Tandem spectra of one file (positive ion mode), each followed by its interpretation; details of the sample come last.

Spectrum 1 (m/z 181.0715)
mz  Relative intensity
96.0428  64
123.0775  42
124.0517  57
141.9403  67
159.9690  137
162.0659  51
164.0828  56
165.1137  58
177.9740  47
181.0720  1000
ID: Ion formula probably C7H9N4O2+. tR 2.0 min.

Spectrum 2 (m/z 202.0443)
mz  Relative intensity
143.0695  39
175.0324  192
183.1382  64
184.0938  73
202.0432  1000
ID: [M+H]+ of C10H7N3S; best candidate, uncertain: Thiabendazole, c1ccc2[nH]c(-c3cscn3)nc2c1. tR 2.4 min.
Possible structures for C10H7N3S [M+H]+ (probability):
- Thiabendazole, c1ccc2[nH]c(-c3cscn3)nc2c1 0.67
- something else 0.33
Assigned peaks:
- 175.0324 C9H7N2S+ (loss of HCN)
- 202.0432 C10H8N3S+ precursor

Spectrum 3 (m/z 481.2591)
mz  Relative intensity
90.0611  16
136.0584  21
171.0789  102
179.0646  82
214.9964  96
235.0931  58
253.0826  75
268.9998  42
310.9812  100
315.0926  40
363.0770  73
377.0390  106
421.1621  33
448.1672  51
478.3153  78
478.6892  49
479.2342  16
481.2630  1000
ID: Ion formula probably C20H42NaO11+. Another ion of the same compound would help confirm this. tR 2.8 min.

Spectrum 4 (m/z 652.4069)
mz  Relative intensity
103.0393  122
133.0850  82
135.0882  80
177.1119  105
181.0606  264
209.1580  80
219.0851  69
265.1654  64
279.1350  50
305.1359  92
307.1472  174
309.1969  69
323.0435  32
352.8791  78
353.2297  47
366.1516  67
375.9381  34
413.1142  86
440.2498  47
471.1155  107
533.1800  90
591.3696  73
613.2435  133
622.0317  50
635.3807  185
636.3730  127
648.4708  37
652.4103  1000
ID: Ion formula probably C28H62NO15+. A better scan would help confirm this. tR 3.2 min.

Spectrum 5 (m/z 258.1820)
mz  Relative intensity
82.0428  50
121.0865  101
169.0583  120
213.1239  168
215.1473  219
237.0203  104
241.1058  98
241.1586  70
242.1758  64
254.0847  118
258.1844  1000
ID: Mass differences fit C2H7N to 213.1239. Small ions: 121.0865 C5H13O3+. tR 3.6 min.

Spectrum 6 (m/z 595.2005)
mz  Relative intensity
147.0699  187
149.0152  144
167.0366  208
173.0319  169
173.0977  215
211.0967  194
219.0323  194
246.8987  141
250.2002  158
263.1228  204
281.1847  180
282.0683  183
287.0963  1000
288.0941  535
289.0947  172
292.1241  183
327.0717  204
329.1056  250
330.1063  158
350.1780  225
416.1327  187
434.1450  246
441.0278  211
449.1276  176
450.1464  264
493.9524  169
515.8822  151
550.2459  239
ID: Ion formula probably C28H35O14+. tR 3.7 min.

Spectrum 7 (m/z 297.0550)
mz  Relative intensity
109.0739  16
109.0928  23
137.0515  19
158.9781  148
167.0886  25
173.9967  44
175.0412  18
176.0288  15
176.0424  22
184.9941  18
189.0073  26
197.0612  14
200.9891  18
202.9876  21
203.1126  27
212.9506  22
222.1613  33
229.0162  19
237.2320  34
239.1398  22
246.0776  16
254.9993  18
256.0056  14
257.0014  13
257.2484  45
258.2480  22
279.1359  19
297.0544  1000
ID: Ion formula C14H15Cl2N2O+; adduct and structure open. A better scan would help confirm this. tR 4.0 min.

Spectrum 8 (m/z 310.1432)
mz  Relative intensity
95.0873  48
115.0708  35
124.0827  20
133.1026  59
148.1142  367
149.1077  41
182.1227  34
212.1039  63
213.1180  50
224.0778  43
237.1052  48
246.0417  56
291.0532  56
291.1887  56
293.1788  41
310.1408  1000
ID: Ion formula C17H21NNaO3+; adduct and structure open. A better scan would help confirm this. tR 4.3 min.

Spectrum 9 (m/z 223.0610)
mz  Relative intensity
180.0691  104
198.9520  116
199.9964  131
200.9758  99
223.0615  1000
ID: Ion formula probably C11H11O5+. A better scan would help confirm this. tR 4.5 min.

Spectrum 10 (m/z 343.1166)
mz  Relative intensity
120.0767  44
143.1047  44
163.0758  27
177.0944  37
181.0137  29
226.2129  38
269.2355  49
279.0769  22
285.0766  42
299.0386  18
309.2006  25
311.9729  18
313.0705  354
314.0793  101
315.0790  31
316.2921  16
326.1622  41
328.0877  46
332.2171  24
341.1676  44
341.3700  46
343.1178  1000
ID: C19H19O6+; most likely C19H18O6 as [M+H]+. No structure assigned. tR 4.6 min.
Possible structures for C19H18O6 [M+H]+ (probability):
- 6-Demethoxytangeretin, COc1ccc(-c2cc(=O)c3c(OC)cc(OC)c(OC)c3o2)cc1 0.25
- something else 0.75
Assigned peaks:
- 163.0758 C10H11O2+
- 181.0137 C8H5O5+
- 285.0766 C16H13O5+ (loss of C3H6O)
- 313.0705 C17H13O6+ (loss of C2H6)
- 314.0793 C17H14O6+•
- 343.1178 C19H19O6+ precursor

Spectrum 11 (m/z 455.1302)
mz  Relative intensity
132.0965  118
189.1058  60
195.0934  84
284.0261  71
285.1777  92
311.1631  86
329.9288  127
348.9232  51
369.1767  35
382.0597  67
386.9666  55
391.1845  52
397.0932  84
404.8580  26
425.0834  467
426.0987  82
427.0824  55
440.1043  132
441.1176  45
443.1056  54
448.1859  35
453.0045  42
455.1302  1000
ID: C22H24NaO9+; most likely C22H24O9 as [M+Na]+. No structure assigned. tR 5.0 min.

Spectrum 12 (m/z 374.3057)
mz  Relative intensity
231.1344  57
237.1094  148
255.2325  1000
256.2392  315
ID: Ion formula probably C24H40NO2+. tR 5.5 min.
Assigned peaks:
- 255.2325 C16H31O2+

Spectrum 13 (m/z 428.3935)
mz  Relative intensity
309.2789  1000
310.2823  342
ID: Ion formula probably C25H51N2O3+. What was isolated is the M+1 isotope of that ion. tR 6.2 min.

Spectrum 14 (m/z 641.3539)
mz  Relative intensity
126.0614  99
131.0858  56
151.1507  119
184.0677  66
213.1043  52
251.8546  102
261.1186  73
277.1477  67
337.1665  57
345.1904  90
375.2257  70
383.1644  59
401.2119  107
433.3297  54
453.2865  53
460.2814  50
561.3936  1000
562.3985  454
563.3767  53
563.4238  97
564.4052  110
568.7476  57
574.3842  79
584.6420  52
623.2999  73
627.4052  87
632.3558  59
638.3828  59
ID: C28H58NaO12S+; most likely C28H58O12S as [M+Na]+. No structure assigned. Another ion of the same compound would help confirm this. tR 6.2 min.
Assigned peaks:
- 131.0858 C10H11+
- 277.1477 C13H25O4S+
- 561.3936 C28H58NaO9+ (loss of SO3)
- 563.3767 C27H56NaO10+ (loss of CH2O2S)

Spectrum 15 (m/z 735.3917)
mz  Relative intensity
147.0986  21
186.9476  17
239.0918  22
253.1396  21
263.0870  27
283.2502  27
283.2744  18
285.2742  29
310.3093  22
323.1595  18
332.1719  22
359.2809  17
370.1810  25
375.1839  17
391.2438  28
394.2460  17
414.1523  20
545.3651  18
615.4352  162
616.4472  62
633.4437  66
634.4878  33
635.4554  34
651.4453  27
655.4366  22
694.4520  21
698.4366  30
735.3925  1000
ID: Mass differences fit SO3 to 655.4366. tR 6.9 min.

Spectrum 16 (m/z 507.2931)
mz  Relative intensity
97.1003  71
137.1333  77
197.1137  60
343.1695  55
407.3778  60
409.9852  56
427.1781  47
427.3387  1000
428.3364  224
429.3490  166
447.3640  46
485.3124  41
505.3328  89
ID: C23H48NaO8S+; most likely C23H48O8S as [M+Na]+. No structure assigned. Another ion of the same compound would help confirm this. tR 7.2 min.
Assigned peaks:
- 97.1003 C7H13+
- 137.1333 C10H17+
- 197.1137 C9H18NaO3+
- 427.3387 C23H48NaO5+ (loss of SO3)

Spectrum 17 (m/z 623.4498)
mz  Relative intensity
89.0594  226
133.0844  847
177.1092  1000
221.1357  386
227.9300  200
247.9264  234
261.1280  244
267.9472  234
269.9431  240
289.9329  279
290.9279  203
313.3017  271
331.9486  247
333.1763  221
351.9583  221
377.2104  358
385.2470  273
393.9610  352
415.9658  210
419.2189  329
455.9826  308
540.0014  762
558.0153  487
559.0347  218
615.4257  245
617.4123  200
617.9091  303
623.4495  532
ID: Ion formula probably C36H63O8+. tR 7.5 min.

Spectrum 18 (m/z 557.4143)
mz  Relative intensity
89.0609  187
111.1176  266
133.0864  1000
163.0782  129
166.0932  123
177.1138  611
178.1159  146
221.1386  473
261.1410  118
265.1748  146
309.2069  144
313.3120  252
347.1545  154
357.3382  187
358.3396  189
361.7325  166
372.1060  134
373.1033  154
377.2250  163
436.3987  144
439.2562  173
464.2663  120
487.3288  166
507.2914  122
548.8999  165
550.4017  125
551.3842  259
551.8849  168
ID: Small ions: 133.0864 C6H13O3+, 111.1176 C8H15+. tR 7.6 min.

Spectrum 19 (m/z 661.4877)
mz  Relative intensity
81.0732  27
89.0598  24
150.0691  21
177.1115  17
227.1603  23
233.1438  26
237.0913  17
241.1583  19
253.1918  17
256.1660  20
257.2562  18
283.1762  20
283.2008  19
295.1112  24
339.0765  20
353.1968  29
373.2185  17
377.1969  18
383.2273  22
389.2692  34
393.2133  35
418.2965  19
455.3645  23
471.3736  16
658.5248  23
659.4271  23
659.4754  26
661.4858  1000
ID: Ion formula probably C34H70NaO10+. Another ion of the same compound would help confirm this. tR 7.8 min.

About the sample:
Species: Homo sapiens
Instrument: maXis
Preparation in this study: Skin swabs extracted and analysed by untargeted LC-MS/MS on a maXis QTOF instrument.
Clinical group: healthy
Material: skin swab
Data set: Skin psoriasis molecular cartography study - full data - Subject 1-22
